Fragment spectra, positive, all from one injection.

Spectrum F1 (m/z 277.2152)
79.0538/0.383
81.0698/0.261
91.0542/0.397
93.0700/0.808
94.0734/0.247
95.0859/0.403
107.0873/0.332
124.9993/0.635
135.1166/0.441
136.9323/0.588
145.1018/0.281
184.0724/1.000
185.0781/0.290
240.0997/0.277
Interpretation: Small ions: 145.1018 C11H13+, 135.1166 C10H15+, 95.0859 C7H11+, 93.0700 C7H9+, 91.0542 C7H7+, 81.0698 C6H9+, 79.0538 C6H7+. Commonly read as 91.0542 (benzyl or tropylium), though other structures fit. Retention time: 6.3 min.

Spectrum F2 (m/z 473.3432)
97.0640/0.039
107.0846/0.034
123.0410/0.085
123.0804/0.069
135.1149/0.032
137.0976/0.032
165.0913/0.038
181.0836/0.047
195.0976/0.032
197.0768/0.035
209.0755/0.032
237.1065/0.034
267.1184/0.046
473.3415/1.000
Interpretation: Tentative composition C24H50NaO7+. This ion alone may not settle the call. Confidence 0.53. Retention time: 7.4 min.
Annotated peaks: 97.0640 C6H9O+; 107.0846 C8H11+; 123.0804 C8H11O+; 165.0913 C10H13O2+; 473.3415 C24H50NaO7+ (precursor)

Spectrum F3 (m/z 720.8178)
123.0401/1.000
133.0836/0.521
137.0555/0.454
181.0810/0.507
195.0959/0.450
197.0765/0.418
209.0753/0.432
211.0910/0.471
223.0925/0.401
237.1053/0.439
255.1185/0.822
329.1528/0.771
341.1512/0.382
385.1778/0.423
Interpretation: No annotation. Retention time: 9.5 min.

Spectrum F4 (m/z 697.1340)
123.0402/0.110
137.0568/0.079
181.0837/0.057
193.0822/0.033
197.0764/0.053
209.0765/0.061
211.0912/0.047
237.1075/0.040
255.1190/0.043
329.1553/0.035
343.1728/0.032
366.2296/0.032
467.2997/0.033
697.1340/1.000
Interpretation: Ranked ion formulas (unconfirmed): C20H35N4O19P2+ (score 0.13, explains 87%). Retention time: 10.5 min.

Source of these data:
Organism or sample type: Mus musculus
MS platform: maXis
Preparation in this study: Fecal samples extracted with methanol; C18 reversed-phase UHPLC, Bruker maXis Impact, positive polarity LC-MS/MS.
Run details: material: feces; extract: methanol; method: C18 RP-UHPLC, positive mode, maXis Impact
Title: SEED Mouse Fecal
